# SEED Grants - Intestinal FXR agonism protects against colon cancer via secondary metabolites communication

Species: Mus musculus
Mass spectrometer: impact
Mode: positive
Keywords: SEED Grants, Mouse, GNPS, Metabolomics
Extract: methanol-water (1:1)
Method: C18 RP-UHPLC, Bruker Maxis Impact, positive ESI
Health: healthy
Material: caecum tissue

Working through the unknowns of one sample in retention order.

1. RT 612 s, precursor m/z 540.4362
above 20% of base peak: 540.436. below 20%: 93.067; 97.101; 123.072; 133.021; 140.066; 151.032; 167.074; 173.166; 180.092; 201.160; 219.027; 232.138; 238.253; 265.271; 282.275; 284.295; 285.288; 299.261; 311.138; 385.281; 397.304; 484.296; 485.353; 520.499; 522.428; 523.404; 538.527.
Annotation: Neutral losses: H2O to 522.428. Small ions: 97.101 C7H13+.

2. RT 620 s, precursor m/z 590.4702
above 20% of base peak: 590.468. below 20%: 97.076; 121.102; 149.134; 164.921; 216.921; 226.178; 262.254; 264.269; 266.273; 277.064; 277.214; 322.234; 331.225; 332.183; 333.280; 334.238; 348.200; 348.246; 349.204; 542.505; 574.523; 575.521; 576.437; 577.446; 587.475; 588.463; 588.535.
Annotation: Small ions: 121.102 C9H13+, 97.076 C5H9N2+.

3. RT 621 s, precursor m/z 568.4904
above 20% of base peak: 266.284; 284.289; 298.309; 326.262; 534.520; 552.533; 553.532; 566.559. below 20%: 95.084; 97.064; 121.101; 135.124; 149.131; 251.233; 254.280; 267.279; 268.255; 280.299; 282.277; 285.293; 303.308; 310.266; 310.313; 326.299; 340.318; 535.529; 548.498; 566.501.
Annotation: Small ions: 121.101 C9H13+.
